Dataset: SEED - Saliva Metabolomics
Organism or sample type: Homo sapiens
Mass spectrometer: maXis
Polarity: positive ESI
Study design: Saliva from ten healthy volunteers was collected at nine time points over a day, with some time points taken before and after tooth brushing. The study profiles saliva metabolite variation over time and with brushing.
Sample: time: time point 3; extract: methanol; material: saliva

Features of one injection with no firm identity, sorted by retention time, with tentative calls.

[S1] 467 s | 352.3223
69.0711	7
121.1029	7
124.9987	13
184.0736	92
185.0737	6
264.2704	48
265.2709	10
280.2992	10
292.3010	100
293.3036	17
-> Precursor loses C2H4O2 to 292.3010. Small ions: 69.0711 C5H9+.

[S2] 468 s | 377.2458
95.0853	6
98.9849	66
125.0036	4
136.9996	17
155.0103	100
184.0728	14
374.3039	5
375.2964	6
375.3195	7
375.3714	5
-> Tentative composition C19H38O5P+. Confidence 0.53.
Fragment ions: 155.0103: C3H8O5P+; 136.9996: C3H6O4P+; 98.9849: H4O4P+; 95.0853: C7H11+

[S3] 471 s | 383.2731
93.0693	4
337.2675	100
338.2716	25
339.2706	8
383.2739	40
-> Candidate ion formulas, none certain: C21H39N2O2S+ (score 0.13, explains 62%). Precursor loses CH2O2 to 337.2675.

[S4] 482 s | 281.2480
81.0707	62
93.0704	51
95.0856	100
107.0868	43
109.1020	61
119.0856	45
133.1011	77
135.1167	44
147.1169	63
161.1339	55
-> Tentatively the lipid FA 18:1;O (C18H34O3, [M+H-H2O]+). Confidence 0.55.
Fragment ions: 147.1169: C11H15+ (C7H18O2 lost); 135.1167: C10H15+ (C8H18O2 lost); 133.1011: C10H13+ (C8H20O2 lost); 119.0856: C9H11+ (C9H22O2 lost); 109.1020: C8H13+ (C10H20O2 lost); 107.0868: C8H11+ (C10H22O2 lost); 95.0856: C7H11+ (C11H22O2 lost); 93.0704: C7H9+ (C11H24O2 lost); 81.0707: C6H9+

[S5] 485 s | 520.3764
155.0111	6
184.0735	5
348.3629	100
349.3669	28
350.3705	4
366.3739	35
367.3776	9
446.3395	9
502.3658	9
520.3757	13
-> Probably LPE O-22:2, C27H54NO6P, as [M+H]+. Confidence 0.88.
Fragment ions: 520.3757: precursor; 502.3658: C27H53NO5P+ (H2O lost); 446.3395: C24H49NO4P+ (C3H6O2 lost); 366.3739: C24H48NO+ (C3H7O5P lost); 348.3629: C24H46N+ (C3H9O6P lost); 184.0735: C5H15NO4P+; 155.0111: C3H8O5P+

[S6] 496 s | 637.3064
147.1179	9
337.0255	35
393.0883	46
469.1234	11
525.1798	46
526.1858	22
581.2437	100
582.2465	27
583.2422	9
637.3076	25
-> Tentative composition C33H51O8P2+. Confidence 0.58.
Fragment ions: 637.3076: precursor; 581.2437: C29H43O8P2+ (C4H8 lost); 525.1798: C25H35O8P2+ (C8H16 lost); 393.0883: C15H23O8P2+; 147.1179: C11H15+
Candidates for C33H50O8P2 [M+H]+, with the chance of each: CC(C)(C)c1ccc(OP2(=O)OCC3(CO2)COP(=O)(Oc2ccc(C(C)(C)C)cc2C(C)(C)C)OC3)c(C(C)(C)C)c1 0.47; something else 0.53

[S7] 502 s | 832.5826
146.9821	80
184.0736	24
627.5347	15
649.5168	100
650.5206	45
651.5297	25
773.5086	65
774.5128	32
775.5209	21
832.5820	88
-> Tentative composition C46H84NNaO8P+. Confidence 0.61.
Fragment ions: 832.5820: precursor; 773.5086: C43H75NaO8P+ (C3H9N lost); 146.9821: C2H5NaO4P+

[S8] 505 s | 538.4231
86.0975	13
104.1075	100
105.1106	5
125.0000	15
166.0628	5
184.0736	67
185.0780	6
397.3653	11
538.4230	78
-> C28H61NO6P+; most likely C28H60NO6P as [M+H]+. No structure assigned. Confidence 0.85.
Fragment ions: 538.4230: precursor; 184.0736: C5H15NO4P+; 166.0628: C5H13NO3P+; 125.0000: C2H6O4P+; 104.1075: C5H14NO+; 86.0975: C5H12N+

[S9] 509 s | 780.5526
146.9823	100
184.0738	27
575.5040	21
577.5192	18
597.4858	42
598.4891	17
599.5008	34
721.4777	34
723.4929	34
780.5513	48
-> Tentatively the lipid PC 34:2 (C42H80NO8P, [M+Na]+). Confidence 0.59.
Fragment ions: 780.5513: precursor; 723.4929: C39H73NaO8P+ (C3H7N lost); 721.4777: C39H71NaO8P+ (C3H9N lost); 146.9823: C2H5NaO4P+

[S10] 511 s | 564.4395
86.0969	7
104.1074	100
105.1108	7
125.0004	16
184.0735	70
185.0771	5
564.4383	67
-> Tentatively the lipid LPC O-22:1 (C30H62NO6P, [M+H]+). Confidence 0.94.
Fragment ions: 564.4383: precursor; 184.0735: C5H15NO4P+; 125.0004: C2H6O4P+; 104.1074: C5H14NO+; 86.0969: C5H12N+

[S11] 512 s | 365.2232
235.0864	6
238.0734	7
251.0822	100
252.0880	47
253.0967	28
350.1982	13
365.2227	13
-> Tentatively 1-(methylamino)-4-(octylamino)anthracene-9,10-dione, CCCCCCCCNc1ccc(NC)c2c1C(=O)c1ccccc1C2=O or a related isomer (C23H28N2O2, [M+H]+). Confidence 0.52.
Fragment ions: 365.2227: precursor; 350.1982: C22H26N2O2+•; 253.0967: C15H13N2O2+ (C8H16 lost); 251.0822: C15H11N2O2+ (C8H18 lost); 235.0864: C15H11N2O+ (C8H18O lost)
Candidates for C23H28N2O2 [M+H]+, with the chance of each: 1-(methylamino)-4-(octylamino)anthracene-9,10-dione, CCCCCCCCNc1ccc(NC)c2c1C(=O)c1ccccc1C2=O 0.35; 1-(2-ethylhexylamino)-4-(methylamino)anthracene-9,10-dione, CCCCC(CC)CNc1ccc(NC)c2c1C(=O)c1ccccc1C2=O 0.20; something else 0.45

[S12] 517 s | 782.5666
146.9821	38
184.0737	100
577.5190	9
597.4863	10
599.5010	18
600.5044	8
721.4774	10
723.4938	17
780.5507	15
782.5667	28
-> Tentative composition C42H82NNaO8P+. Confidence 0.64.
Fragment ions: 782.5667: precursor; 723.4938: C39H73NaO8P+ (C3H9N lost); 146.9821: C2H5NaO4P+

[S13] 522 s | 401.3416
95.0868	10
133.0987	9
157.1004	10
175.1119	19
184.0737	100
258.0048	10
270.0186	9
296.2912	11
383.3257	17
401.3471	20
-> Small ions: 95.0868 C7H11+.

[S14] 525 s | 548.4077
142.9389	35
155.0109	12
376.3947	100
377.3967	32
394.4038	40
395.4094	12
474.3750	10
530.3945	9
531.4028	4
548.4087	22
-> Probably LPE O-24:2, C29H58NO6P, as [M+H]+. Confidence 0.79.
Fragment ions: 548.4087: precursor; 530.3945: C29H57NO5P+ (H2O lost); 474.3750: C26H53NO4P+ (C3H6O2 lost); 394.4038: C26H52NO+ (C3H7O5P lost); 376.3947: C26H50N+ (C3H9O6P lost); 155.0109: C3H8O5P+

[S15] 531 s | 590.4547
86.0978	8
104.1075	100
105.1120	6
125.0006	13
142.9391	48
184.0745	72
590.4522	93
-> Tentatively the lipid LPC O-24:2 (C32H64NO6P, [M+H]+). Confidence 0.58.
Fragment ions: 590.4522: precursor; 184.0745: C5H15NO4P+; 125.0006: C2H6O4P+; 104.1075: C5H14NO+; 86.0978: C5H12N+

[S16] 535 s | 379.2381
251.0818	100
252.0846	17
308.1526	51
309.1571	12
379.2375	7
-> [M+H]+ of C24H30N2O2; best candidate, uncertain: 1,4-bis(pentylamino)anthracene-9,10-dione, CCCCCNc1ccc(NCCCCC)c2c1C(=O)c1ccccc1C2=O. Confidence 0.51.
Fragment ions: 379.2375: precursor; 308.1526: C19H20N2O2+•; 251.0818: C15H11N2O2+ (C9H20 lost)
Candidates for C24H30N2O2 [M+H]+, with the chance of each: 1,4-bis(pentylamino)anthracene-9,10-dione, CCCCCNc1ccc(NCCCCC)c2c1C(=O)c1ccccc1C2=O 0.51; 1,4-bis(3-methylbutylamino)anthracene-9,10-dione, CC(C)CCNc1ccc(NCCC(C)C)c2c1C(=O)c1ccccc1C2=O 0.10; something else 0.39

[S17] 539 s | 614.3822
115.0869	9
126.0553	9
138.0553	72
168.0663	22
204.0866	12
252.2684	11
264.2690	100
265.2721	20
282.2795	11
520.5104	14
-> Small ions: 115.0869 C5H11N2O+.

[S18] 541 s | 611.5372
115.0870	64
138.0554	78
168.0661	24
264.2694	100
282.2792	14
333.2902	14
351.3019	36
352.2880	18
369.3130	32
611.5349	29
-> Tentative composition C36H71N2O5+. Confidence 0.69.
Fragment ions: 611.5349: precursor; 369.3130: C21H41N2O3+; 352.2880: C21H38NO3+; 351.3019: C21H39N2O2+; 333.2902: C21H37N2O+; 282.2792: C18H36NO+; 264.2694: C18H34N+; 168.0661: C8H10NO3+; 138.0554: C7H8NO2+; 115.0870: C5H11N2O+
Candidates for C36H70N2O5 [M+H]+, with the chance of each: CCCCCCCCCCCCCC(CC(=O)NC(CCCN)C(=O)O)OC(=O)CCCCCCCCCCCC(C)C (in silico) 0.08; CC(C)CCCCCCCCCCCC(=O)OC(CCCCCCCCCCC(C)C)CC(=O)NC(CCCN)C(=O)O (in silico) 0.06; something else 0.86

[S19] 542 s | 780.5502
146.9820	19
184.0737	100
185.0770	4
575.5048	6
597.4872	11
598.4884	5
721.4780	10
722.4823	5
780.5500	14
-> Tentative composition C42H80NNaO8P+. Confidence 0.62.
Fragment ions: 780.5500: precursor; 721.4780: C39H71NaO8P+ (C3H9N lost); 146.9820: C2H5NaO4P+

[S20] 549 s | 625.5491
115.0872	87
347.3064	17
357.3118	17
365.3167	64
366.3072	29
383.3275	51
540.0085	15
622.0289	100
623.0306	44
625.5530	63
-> Composition C37H73N2O5+; not identified further. Confidence 1.00.
Fragment ions: 625.5530: precursor; 383.3275: C22H43N2O3+; 365.3167: C22H41N2O2+; 357.3118: C20H41N2O3+; 115.0872: C5H11N2O+

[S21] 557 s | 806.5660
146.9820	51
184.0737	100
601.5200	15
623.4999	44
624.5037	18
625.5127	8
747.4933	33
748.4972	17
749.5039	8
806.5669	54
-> Tentative composition C44H82NNaO8P+. Likely class: Glycerophospholipids. Confidence 0.74.
Fragment ions: 806.5669: precursor; 747.4933: C41H73NaO8P+ (C3H9N lost); 146.9820: C2H5NaO4P+

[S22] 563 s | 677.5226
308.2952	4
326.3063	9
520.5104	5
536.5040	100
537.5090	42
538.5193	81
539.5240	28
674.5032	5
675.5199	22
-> Tentatively the lipid PE-Cer 34:1;O3 (C36H73N2O7P, [M+H]+). Confidence 0.61.
Fragment ions: 538.5193: C34H68NO3+ (C2H6NO4P lost); 536.5040: C34H66NO3+ (C2H8NO4P lost); 520.5104: C34H66NO2+ (C2H8NO5P lost); 326.3063: C20H40NO2+; 308.2952: C20H38NO+

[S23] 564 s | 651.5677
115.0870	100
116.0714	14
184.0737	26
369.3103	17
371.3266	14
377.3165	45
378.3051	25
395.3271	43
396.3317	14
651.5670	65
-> Tentatively CCCCCCCCC=CCCCCCCCC(=O)OC(CCCCCCCC)CCCCCCC(=O)NC(CCCN)C(=O)O or a related isomer (C39H74N2O5, [M+H]+). Confidence 0.51.
Fragment ions: 651.5670: precursor; 395.3271: C23H43N2O3+; 377.3165: C23H41N2O2+; 371.3266: C21H43N2O3+; 369.3103: C21H41N2O3+; 184.0737: C9H12O4+•; 116.0714: C5H10NO2+; 115.0870: C5H11N2O+
Candidates for C39H74N2O5 [M+H]+, with the chance of each: CCCCCCCCC=CCCCCCCCC(=O)OC(CCCCCCCC)CCCCCCC(=O)NC(CCCN)C(=O)O 0.11; CCCCCCCCC=CC(CCCCCCC(=O)NC(CCCN)C(=O)O)OC(=O)CCCCCCCCCCCCCCC 0.07; something else 0.82

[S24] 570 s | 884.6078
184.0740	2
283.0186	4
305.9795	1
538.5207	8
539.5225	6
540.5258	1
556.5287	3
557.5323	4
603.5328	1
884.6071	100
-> Probably Hex2Cer 34:1;O2, C46H87NO13, as [M+Na]+. A better scan would help confirm this. Confidence 0.77.
Fragment ions: 884.6071: precursor; 557.5323: C38H69O2+; 556.5287: C34H70NO4+; 539.5225: C38H67O+; 538.5207: C34H68NO3+; 283.0186: C7H9NO11+•

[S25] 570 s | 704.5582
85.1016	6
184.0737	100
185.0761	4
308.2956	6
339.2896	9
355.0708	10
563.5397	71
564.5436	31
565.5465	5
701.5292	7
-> Tentative composition C39H79NO7P+. Confidence 0.87.
Fragment ions: 563.5397: C37H71O3+ (C2H8NO4P lost); 339.2896: C21H39O3+; 308.2956: C20H38NO+; 184.0737: C5H15NO4P+; 85.1016: C6H13+

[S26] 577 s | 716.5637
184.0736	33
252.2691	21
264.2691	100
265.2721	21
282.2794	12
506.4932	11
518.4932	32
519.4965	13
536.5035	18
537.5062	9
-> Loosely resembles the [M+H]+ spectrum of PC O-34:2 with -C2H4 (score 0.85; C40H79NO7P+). Candidate ion formulas, none certain: C40H79NO7P+ (score 0.52, explains 89%); C47H74NO4+ (score 0.14, explains 89%). Top candidate: [M+H]+ of C40H78NO7P. Under C40H79NO7P+: fragments: 536.5035 C34H66NO3+, 518.4932 C34H64NO2+, 506.4932 C33H64NO2+, 282.2794 C18H36NO+, 264.2691 C18H34N+, 252.2691 C17H34N+, 184.0736 C5H15NO4P+. Precursor loses C6H12O6 to 536.5035.

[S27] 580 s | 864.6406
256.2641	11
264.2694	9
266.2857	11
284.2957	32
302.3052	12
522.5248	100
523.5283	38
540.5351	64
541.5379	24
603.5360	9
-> Tentatively the lipid Hex2Cer 34:0;O2 (C46H89NO13, [M+H]+). Confidence 0.63.
Fragment ions: 540.5351: C34H70NO3+; 522.5248: C34H68NO2+; 302.3052: C18H40NO2+; 284.2957: C18H38NO+; 266.2857: C18H36N+; 264.2694: C18H34N+; 256.2641: C16H34NO+

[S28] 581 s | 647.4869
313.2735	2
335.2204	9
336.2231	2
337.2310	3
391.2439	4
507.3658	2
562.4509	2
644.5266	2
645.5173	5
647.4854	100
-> Tentative composition C37H68NaO7+.

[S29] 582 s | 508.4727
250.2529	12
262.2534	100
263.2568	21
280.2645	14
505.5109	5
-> Tentatively the lipid Cer 32:2;O2 (C32H61NO3, [M+H]+). Confidence 0.61.
Fragment ions: 280.2645: C18H34NO+; 262.2534: C18H32N+; 250.2529: C17H32N+

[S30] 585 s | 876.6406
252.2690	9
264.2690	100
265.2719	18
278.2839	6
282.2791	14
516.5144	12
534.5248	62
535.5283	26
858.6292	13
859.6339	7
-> Tentatively the lipid Hex2Cer 35:1;O2 (C47H89NO13, [M+H]+). Confidence 0.68.
Fragment ions: 858.6292: C47H88NO12+ (H2O lost); 534.5248: C35H68NO2+; 516.5144: C35H66NO+; 282.2791: C18H36NO+; 278.2839: C19H36N+; 264.2690: C18H34N+; 252.2690: C17H34N+

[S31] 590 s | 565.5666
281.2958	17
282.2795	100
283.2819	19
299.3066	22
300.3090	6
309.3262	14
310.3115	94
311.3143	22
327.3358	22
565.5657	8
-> Likely N-[2-(hexadecanoylamino)ethyl]octadecanamide, CCCCCCCCCCCCCCCCCC(=O)NCCNC(=O)CCCCCCCCCCCCCCC or a close isomer (C36H72N2O2, [M+H]+). Confidence 0.73.
Fragment ions: 565.5657: precursor; 327.3358: C20H43N2O+; 310.3115: C20H40NO+; 309.3262: C20H41N2+; 299.3066: C18H39N2O+; 282.2795: C18H36NO+; 281.2958: C18H37N2+
Candidates for C36H72N2O2 [M+H]+, with the chance of each: N-[2-(hexadecanoylamino)ethyl]octadecanamide, CCCCCCCCCCCCCCCCCC(=O)NCCNC(=O)CCCCCCCCCCCCCCC 0.73; something else 0.27

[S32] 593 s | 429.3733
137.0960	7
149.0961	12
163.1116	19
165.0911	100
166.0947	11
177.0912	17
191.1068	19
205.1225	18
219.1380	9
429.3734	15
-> C29H49O2+; most likely C29H48O2 as [M+H]+. No structure assigned. Confidence 0.73.
Fragment ions: 429.3734: precursor; 219.1380: C14H19O2+; 205.1225: C13H17O2+; 191.1068: C12H15O2+; 177.0912: C11H13O2+; 165.0911: C10H13O2+; 163.1116: C11H15O+; 149.0961: C10H13O+; 137.0960: C9H13O+
Candidates for C29H48O2 [M+H]+, with the chance of each: C=C(C)CCCC(C)CCCC(C)CCCC1(C)CCc2c(C)c(O)c(C)c(C)c2O1 0.30; C=C(C)C(CCC(C)CCCC(C)C)CCC1(C)CCc2c(C)c(O)c(C)c(C)c2O1 0.03; something else 0.67

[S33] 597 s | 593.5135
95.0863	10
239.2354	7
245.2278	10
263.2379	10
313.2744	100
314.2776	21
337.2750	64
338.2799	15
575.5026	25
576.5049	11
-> Tentative composition C37H69O5+.
Fragment ions: 575.5026: C37H67O4+ (H2O lost); 337.2750: C21H37O3+; 313.2744: C19H37O3+; 263.2379: C18H31O+; 245.2278: C18H29+; 95.0863: C7H11+

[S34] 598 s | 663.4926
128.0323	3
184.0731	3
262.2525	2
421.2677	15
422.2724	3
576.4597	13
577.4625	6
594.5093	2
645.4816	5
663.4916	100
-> Tentatively Topostin D (D640), CCCCCCCCCCCCCC(CC(=O)NCC(=O)NC(CO)C(=O)O)OC(=O)CCCCCCCCCCCC(C)C or a related isomer (C36H68N2O7, [M+Na]+). Likely class: Carboxylic acids and derivatives. Confidence 0.52.
Fragment ions: 663.4916: precursor; 645.4816: C36H66N2NaO6+ (H2O lost); 594.5093: C36H68NO5+ (NNaO2 lost); 421.2677: C21H38N2NaO5+; 128.0323: C3H7NNaO3+
Candidates for C36H68N2O7 [M+Na]+, with the chance of each: CC(C)CCCCCCCCCCCC(=O)OC(CCCCCCCCCCC(C)C)CC(=O)NCC(=O)NC(CO)C(=O)O 0.30; Topostin D (D640), CCCCCCCCCCCCCC(CC(=O)NCC(=O)NC(CO)C(=O)O)OC(=O)CCCCCCCCCCCC(C)C 0.11; NAGlySer 15:0/16:0, CCCCCCCCCCCCCCC(=O)OC(CCCCCCCC)CCCCCCC(=O)NCC(=O)NC(CO)C(=O)O 0.04; CC(C)CCCCCCCCCCCC(CC(=O)NCC(=O)NC(CO)C(=O)O)OC(=O)CCCCCCCCCCC(C)C (in silico) 0.03; something else 0.52
